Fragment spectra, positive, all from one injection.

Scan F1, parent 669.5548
major: 346.2713 [C20H37NNaO2+], 351.2519. moderate: 667.4739, 352.2463, 347.2748, 338.2753, 345.2397 [C20H34NaO3+], 346.2342 [C19H33NNaO3+], 357.2319, 337.2756 [C21H37O3+], 321.2116. minor: 353.2531, 367.2747, 336.9803, 239.0674, 302.7532, 355.3065 [C22H40N2Na+], 369.2154, 386.2084, 651.5975, 460.8485, 109.0660 [C7H9O+], 337.1023, 224.1101, 358.2440, 368.1984, 375.2357, 101.0773.
Result: Tentative composition C40H74N2NaO4+. This scan alone may not settle the call. Confidence 0.86. Elutes at 6.4 min.

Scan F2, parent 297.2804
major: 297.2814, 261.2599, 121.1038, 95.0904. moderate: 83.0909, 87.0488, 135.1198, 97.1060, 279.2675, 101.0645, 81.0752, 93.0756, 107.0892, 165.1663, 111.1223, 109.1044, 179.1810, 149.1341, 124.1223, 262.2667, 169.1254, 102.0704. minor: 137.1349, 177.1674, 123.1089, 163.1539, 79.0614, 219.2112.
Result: Tentative composition C19H37O2+. This scan alone may not settle the call. Some main peaks are unassigned, so the spectrum may be mixed. Elutes at 6.4 min.

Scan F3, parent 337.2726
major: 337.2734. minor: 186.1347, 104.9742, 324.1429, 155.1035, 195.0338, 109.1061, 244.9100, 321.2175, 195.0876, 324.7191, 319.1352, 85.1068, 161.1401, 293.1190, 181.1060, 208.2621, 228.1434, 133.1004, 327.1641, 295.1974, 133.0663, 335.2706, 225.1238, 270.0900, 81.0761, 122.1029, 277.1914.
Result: Tentative composition C21H37O3+. This scan alone may not settle the call. Elutes at 6.4 min.

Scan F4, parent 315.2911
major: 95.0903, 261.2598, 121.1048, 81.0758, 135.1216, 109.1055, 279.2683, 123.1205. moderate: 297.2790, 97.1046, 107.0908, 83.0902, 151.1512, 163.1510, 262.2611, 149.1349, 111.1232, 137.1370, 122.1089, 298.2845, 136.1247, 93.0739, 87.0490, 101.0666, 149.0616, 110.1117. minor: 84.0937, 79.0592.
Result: Tentative composition C19H39O3+. Some main peaks are unassigned, so the spectrum may be mixed. Elutes at 6.4 min.

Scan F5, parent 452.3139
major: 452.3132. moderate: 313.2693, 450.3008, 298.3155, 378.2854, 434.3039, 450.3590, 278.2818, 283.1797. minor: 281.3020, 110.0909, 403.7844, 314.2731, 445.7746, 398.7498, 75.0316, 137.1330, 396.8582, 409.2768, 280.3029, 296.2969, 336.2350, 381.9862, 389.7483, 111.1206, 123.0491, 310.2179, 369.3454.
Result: Tentative composition C22H47NO6P+. Elutes at 6.5 min.

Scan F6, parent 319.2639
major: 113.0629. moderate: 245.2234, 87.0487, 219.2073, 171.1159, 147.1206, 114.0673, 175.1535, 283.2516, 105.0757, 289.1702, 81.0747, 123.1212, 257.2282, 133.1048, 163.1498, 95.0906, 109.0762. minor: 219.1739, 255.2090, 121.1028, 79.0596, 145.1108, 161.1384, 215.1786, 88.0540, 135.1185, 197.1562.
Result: Tentative composition C21H35O2+. Some main peaks are unassigned, so the spectrum may be mixed. Elutes at 6.5 min.

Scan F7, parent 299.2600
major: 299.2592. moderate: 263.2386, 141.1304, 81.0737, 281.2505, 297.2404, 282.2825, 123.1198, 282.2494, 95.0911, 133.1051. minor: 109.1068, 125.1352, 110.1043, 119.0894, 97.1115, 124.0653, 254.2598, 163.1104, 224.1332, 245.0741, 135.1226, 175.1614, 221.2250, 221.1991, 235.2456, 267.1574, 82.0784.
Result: Tentative composition C18H35O3+. Elutes at 6.5 min.

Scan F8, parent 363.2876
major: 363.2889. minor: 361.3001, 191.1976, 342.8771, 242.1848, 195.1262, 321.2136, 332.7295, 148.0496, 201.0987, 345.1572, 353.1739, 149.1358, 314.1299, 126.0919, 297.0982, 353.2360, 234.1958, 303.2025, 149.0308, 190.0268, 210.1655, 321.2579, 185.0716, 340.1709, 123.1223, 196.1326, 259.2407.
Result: The ion is C21H40NaO3+. Another ion of the same compound would help confirm this. Elutes at 6.5 min.

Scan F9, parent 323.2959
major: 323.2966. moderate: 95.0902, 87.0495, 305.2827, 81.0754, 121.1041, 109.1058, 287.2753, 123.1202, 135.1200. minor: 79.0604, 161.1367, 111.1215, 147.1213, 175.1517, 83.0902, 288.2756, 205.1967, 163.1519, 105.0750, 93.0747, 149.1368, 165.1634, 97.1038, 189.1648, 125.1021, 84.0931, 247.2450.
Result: Tentative composition C21H39O2+. Elutes at 6.5 min.

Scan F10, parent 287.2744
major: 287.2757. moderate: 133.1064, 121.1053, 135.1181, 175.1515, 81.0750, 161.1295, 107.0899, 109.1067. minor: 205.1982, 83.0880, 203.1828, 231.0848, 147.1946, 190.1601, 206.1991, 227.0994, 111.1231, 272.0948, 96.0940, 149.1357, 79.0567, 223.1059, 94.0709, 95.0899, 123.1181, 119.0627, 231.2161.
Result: Tentative composition C21H35+. Elutes at 6.5 min.

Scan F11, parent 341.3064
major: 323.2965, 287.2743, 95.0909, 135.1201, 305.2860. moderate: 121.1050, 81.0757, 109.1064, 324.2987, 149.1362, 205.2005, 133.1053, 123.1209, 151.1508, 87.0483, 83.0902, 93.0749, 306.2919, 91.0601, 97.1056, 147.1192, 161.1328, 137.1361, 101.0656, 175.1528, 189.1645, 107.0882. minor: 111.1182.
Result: Tentative composition C21H41O3+. Some main peaks are unassigned, so the spectrum may be mixed. Elutes at 6.5 min.

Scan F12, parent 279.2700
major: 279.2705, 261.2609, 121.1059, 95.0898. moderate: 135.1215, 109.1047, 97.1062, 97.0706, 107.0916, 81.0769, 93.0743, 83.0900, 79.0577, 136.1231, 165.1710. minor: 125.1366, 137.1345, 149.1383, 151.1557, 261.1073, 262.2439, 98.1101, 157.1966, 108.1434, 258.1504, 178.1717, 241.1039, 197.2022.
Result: Losses from the precursor: NH3 to 262.2439. Formula: undetermined. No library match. Elutes at 6.6 min.

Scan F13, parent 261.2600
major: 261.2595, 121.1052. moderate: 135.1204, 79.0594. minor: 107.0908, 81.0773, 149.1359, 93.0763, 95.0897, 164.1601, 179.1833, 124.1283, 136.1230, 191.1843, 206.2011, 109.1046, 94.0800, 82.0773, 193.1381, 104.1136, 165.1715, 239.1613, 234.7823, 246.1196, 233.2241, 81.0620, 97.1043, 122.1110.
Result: Tentative composition C19H33+. This scan alone may not settle the call. Elutes at 6.6 min.

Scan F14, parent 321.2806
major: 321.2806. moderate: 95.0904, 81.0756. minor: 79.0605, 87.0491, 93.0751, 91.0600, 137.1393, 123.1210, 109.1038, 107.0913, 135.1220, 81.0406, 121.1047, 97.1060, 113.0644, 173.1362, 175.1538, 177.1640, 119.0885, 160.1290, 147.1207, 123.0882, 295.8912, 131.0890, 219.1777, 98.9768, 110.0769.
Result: Tentative composition C21H37O2+. Elutes at 6.6 min.

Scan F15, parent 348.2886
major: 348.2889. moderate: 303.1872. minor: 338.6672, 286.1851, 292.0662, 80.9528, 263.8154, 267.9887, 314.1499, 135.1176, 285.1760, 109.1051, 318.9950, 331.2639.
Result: Tentative composition C22H38NO2+. This scan alone may not settle the call. Elutes at 6.8 min.

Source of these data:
Species: Homo sapiens
Mass spectrometer: impact
Study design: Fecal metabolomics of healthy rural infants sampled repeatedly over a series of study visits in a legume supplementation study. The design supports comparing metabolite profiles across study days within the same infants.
This injection: time: day 2; method: C18 reverse phase, ESI positive, Maxis Impact HD; clinical group: healthy; extract: ethanol-water (9:1); material: feces
Dataset: Malawi Legume Study
